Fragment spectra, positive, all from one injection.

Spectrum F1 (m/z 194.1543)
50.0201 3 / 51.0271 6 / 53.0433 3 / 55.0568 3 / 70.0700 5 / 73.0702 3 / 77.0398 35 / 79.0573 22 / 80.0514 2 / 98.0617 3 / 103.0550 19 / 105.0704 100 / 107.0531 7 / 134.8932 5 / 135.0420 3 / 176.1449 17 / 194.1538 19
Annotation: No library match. Formula candidates: C12H20NO+ (46% of fragment height). The first would be C12H19NO as [M+H]+. Under C12H20NO+: fragment formulas: 176.1449 C12H18N+, 105.0704 C8H9+, 103.0550 C8H7+, 77.0398 C6H5+. Precursor loses H2O to 176.1449. Observed at 5.5 min.

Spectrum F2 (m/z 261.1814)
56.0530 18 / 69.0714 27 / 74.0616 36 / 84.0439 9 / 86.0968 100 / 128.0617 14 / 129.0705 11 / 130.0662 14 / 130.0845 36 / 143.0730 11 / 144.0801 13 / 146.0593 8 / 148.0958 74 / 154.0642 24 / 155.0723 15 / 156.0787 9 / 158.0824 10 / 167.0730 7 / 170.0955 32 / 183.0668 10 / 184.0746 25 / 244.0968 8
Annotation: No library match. No formula scored well. Low-mass fragments fit 158.0824 C7H12NO3+, 86.0968 C5H12N+. Observed at 5.5 min.

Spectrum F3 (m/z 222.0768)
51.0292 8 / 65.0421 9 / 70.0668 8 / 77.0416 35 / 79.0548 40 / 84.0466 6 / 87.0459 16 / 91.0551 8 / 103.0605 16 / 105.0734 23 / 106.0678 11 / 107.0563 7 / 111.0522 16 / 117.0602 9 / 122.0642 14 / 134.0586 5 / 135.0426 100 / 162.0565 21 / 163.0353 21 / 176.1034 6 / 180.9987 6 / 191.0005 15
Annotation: Best ion formula, uncertain: C11H12NO4+. A better scan would help confirm this. Observed at 5.3 min.

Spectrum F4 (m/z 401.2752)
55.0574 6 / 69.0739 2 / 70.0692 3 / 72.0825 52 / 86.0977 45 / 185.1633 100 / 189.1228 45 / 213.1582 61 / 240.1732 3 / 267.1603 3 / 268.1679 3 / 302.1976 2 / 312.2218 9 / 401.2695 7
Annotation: Best ion formula, uncertain: C19H37N4O5+. This spectrum alone may not be enough to confirm it. Observed at 5.6 min.

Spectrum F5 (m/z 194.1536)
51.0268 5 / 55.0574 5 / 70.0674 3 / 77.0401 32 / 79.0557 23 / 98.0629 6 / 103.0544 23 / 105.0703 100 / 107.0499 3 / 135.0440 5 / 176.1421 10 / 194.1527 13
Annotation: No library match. No formula scored well. Low-mass fragments fit 105.0703 C8H9+. Observed at 5.5 min.

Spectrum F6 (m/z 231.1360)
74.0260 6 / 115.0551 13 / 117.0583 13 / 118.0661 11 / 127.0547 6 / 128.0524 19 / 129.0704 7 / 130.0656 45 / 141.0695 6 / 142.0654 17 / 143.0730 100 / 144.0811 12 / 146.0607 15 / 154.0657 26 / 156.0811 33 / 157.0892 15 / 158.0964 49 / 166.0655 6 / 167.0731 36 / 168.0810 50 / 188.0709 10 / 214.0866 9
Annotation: Best ion formula, uncertain: C15H19O2+. This spectrum alone may not be enough to confirm it. Much of the strong signal is not assigned to this ion. Observed at 5.5 min.

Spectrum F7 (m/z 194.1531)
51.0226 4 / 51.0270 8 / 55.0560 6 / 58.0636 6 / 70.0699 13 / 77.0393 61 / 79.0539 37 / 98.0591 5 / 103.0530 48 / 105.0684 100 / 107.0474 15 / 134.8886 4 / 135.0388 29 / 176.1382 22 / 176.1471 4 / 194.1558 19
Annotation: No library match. No formula scored well. Low-mass fragments fit 79.0539 C6H7+, 77.0393 C6H5+. Observed at 5.5 min.

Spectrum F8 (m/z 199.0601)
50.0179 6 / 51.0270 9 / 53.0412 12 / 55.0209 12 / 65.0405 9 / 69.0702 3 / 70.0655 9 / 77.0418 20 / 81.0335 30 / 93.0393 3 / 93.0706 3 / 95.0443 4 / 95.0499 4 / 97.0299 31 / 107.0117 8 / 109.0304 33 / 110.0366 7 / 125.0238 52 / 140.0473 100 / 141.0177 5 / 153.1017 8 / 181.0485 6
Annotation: [M+H]+ of C9H10O5; best candidate, uncertain: Syringic acid, COc1cc(C(=O)O)cc(OC)c1O. Likely class: Benzene and substituted derivatives. A better scan would help confirm this. Observed at 5.2 min.
Annotated peaks: 81.0335 C5H5O+ (loss of C4H6O4) | 95.0499 C6H7O+ (loss of C3H4O4) | 125.0238 C6H5O3+ (loss of C3H6O2) | 140.0473 C7H8O3+• | 141.0177 C6H5O4+ (loss of C3H6O)
Candidates for C9H10O5 [M+H]+, with the chance of each: Syringic acid, COc1cc(C(=O)O)cc(OC)c1O, p=0.70 | none of these, p=0.30

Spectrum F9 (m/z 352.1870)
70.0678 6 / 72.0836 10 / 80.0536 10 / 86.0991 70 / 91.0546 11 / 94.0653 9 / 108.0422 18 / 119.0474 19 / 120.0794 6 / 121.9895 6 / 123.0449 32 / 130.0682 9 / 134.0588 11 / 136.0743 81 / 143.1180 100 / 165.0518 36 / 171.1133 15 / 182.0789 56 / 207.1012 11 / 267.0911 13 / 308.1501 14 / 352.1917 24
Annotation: Tentatively Gly-Ile-Tyr, CCC(C)C(NC(=O)CN)C(=O)NC(Cc1ccc(O)cc1)C(=O)O or a related isomer (C17H25N3O5, [M+H]+). Observed at 5.3 min.
Annotated peaks: 91.0546 C7H7+ | 94.0653 C6H8N+ | 119.0474 C6H5N3+• | 123.0449 C7H7O2+ | 143.1180 C7H15N2O+ | 165.0518 C4H9N2O5+ (loss of C13H17N) | 171.1133 C8H15N2O2+ (loss of C9H11NO3) | 182.0789 C4H12N3O5+ (loss of C13H14) | 207.1012 C12H15O3+ (loss of C5H11N3O2) | 308.1501 C16H22NO5+ (loss of CH4N2) | 352.1917 C17H26N3O5+ precursor
Candidates for C17H25N3O5 [M+H]+, with the chance of each: Gly-Leu-Tyr, CC(C)CC(NC(=O)CN)C(=O)NC(Cc1ccc(O)cc1)C(=O)O, p=0.20 | Gly-Ile-Tyr, CCC(C)C(NC(=O)CN)C(=O)NC(Cc1ccc(O)cc1)C(=O)O, p=0.12 | none of these, p=0.68

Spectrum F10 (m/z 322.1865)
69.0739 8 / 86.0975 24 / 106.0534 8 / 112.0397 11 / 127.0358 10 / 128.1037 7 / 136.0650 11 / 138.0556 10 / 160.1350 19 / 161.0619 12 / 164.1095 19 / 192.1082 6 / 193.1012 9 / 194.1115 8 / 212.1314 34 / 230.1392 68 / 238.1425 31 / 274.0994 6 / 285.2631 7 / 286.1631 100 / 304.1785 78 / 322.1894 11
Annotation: Best ion formula, uncertain: C14H28NO7+. A better scan would help confirm this. Observed at 5.5 min.
Annotated peaks: 86.0975 C5H12N+ | 112.0397 C5H6NO2+ | 138.0556 C7H8NO2+ (loss of C7H20O5) | 230.1392 C11H20NO4+ (loss of C3H8O3) | 304.1785 C14H26NO6+ (loss of H2O) | 322.1894 C14H28NO7+ precursor

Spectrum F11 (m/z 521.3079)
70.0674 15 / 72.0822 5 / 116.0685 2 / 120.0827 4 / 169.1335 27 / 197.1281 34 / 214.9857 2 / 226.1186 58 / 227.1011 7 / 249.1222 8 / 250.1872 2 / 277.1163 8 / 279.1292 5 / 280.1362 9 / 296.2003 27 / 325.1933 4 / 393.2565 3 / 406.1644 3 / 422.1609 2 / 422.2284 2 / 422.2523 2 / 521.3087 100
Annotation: C25H41N6O6+; most likely C25H40N6O6 as [M+H]+. No structure assigned. Observed at 5.4 min.
Annotated peaks: 169.1335 C9H17N2O+ | 197.1281 C10H17N2O2+ | 226.1186 C10H16N3O3+ | 227.1011 C8H13N5O3+• | 277.1163 C9H17N4O6+ | 279.1292 C9H19N4O6+ | 325.1933 C20H25N2O2+ (loss of C5H16N4O4) | 422.2284 C21H32N3O6+ (loss of C4H9N3) | 521.3087 C25H41N6O6+ precursor

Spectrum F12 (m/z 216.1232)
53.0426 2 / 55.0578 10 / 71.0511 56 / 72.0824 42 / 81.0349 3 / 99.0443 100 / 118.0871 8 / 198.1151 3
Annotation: Best ion formula, uncertain: C10H18NO4+. This spectrum alone may not be enough to confirm it. Much of the strong signal is not assigned to this ion. Observed at 5.4 min.

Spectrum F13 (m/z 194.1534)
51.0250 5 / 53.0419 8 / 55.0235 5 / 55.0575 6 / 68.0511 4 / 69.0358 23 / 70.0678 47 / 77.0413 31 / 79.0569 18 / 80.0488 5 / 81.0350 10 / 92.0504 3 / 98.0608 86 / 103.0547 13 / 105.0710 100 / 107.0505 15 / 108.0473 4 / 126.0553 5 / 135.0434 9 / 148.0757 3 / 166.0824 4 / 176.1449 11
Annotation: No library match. No formula scored well. Low-mass fragments fit 107.0505 C7H7O+, 105.0710 C8H9+, 98.0608 C5H8NO+. Observed at 5.5 min.

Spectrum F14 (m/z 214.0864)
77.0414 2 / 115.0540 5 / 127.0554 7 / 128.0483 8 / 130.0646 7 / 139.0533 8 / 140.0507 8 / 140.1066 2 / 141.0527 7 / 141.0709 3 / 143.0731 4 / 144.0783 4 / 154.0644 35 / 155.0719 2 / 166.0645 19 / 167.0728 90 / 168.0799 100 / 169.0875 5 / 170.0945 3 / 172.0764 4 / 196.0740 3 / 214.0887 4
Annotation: The ion is C13H12NO2+. Another ion of the same compound would help confirm this. Observed at 5.5 min.

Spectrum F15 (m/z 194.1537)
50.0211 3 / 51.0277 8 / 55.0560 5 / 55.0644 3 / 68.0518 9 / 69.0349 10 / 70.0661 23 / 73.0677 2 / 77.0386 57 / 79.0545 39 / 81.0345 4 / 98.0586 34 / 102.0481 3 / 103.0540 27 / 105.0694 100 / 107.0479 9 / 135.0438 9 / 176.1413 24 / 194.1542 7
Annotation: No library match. Formula candidates: C12H20NO+ (49% of fragment height). The first would be C12H19NO as [M+H]+. Under C12H20NO+: assigned ions: 105.0694 C8H9+, 103.0540 C8H7+, 81.0345 C5H5O+, 79.0545 C6H7+, 77.0386 C6H5+, 70.0661 C4H8N+. Observed at 5.5 min.

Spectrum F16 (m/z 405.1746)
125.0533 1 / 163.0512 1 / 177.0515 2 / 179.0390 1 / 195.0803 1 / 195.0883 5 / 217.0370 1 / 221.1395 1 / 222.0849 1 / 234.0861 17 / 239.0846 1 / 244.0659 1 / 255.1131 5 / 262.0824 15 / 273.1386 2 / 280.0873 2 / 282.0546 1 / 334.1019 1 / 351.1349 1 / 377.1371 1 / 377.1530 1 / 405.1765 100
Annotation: C17H26N4NaO6+; most likely C17H26N4O6 as [M+Na]+. No structure assigned. Likely class: Carboxylic acids and derivatives. Another ion of the same compound would help confirm this. Observed at 5.3 min.
Annotated peaks: 195.0803 C14H11O+ | 195.0883 C8H11N4O2+ | 234.0861 C9H13N3NaO3+ (loss of C8H13NO3) | 255.1131 C15H15N2O2+ (loss of C2H11N2NaO4) | 273.1386 C16H19NO3+• | 334.1019 C13H17N3NaO6+ (loss of C4H9N) | 405.1765 C17H26N4NaO6+ precursor

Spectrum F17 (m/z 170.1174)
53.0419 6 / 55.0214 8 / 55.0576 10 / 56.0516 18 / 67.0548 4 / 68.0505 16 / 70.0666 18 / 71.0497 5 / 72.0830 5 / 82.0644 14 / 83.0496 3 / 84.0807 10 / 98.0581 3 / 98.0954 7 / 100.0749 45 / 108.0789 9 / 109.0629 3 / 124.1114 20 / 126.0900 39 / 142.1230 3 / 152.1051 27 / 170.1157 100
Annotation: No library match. No formula scored well. Precursor loses CH2O2 to 124.1114. Low-mass fragments fit 84.0807 C5H10N+, 68.0505 C4H6N+, 67.0548 C5H7+. Often a marker: 84.0807 (lysine or pipecolate immonium); isomers are possible. Observed at 5.4 min.

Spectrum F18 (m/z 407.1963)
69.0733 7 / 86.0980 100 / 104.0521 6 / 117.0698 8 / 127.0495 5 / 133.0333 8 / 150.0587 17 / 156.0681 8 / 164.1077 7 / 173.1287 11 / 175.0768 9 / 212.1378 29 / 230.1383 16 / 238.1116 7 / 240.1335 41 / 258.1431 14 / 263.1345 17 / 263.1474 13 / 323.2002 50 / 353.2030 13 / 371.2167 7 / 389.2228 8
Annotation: Best ion formula, uncertain: C16H31N4O6S+. Observed at 5.4 min.
Annotated peaks: 104.0521 C4H10NS+ | 117.0698 C9H9+ | 127.0495 C5H7N2O2+ | 133.0333 C5H9O2S+ | 150.0587 C5H12NO2S+ | 164.1077 C10H14NO+ | 173.1287 C8H17N2O2+ | 175.0768 C11H11O2+ | 230.1383 C11H20NO4+ (loss of C5H11N3O2S) | 238.1116 C9H20NO4S+ (loss of C7H11N3O2) | 240.1335 C11H18N3O3+ (loss of C5H13NO3S) | 323.2002 C14H31N2O4S+ (loss of C2N2O2)

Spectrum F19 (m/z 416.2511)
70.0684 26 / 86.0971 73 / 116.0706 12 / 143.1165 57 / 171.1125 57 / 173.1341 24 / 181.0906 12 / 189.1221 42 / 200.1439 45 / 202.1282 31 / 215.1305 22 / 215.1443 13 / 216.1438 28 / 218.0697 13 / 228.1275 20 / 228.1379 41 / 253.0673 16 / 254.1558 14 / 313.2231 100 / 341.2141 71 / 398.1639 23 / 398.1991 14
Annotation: Best ion formula, uncertain: C18H34N5O6+. A better scan would help confirm this. Observed at 5.5 min.
Annotated peaks: 86.0971 C5H12N+ | 116.0706 C5H10NO2+ | 171.1125 C8H15N2O2+ | 173.1341 C13H17+ | 200.1439 C14H18N+ | 215.1305 C12H15N4+ | 215.1443 C15H19O+ | 218.0697 C11H10N2O3+• | 228.1275 C14H16N2O+• | 228.1379 C15H18NO+ (loss of C3H16N4O5) | 313.2231 C15H29N4O3+ (loss of C3H5NO3)

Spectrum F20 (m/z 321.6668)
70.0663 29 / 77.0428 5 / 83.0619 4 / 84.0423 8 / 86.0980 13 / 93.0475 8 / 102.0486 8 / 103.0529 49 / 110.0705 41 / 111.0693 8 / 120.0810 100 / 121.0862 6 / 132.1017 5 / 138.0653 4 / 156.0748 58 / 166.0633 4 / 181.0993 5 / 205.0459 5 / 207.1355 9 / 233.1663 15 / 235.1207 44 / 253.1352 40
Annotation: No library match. No formula scored well. Low-mass fragments fit 120.0810 C8H10N+, 70.0663 C4H8N+. Often a marker: 120.0810 (phenylalanine immonium), 70.0663 (proline immonium); isomers are possible. Observed at 5.2 min.

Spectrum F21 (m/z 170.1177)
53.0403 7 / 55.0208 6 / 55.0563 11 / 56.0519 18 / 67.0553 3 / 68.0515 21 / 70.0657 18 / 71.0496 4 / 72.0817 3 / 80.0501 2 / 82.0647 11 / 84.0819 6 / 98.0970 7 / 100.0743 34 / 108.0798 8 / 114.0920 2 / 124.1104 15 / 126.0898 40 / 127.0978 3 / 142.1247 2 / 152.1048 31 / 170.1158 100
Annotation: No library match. No formula scored well. Low-mass fragments fit 98.0970 C6H12N+, 84.0819 C5H10N+, 80.0501 C5H6N+, 72.0817 C4H10N+, 70.0657 C4H8N+, 67.0553 C5H7+. Often a marker: 70.0657 (proline immonium); isomers are possible. Observed at 5.4 min.

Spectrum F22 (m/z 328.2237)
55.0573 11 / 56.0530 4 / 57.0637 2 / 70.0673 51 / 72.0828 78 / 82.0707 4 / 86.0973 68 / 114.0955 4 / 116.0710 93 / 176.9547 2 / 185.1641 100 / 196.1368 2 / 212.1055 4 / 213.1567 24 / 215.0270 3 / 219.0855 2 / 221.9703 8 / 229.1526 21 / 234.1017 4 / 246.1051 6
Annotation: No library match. No formula scored well. Low-mass fragments fit 116.0710 C5H10NO2+, 86.0973 C5H12N+. Often a marker: 86.0973 (leucine or isoleucine immonium); isomers are possible. Observed at 5.2 min.

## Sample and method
Source given for the study: vinegar
Instrument: Agilent 5977B,  TripleTOF5600
Material: commercial vinegar
Data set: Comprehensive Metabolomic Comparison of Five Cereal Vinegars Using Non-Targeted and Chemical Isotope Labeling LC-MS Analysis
Keywords: GC-MS, LC-MS
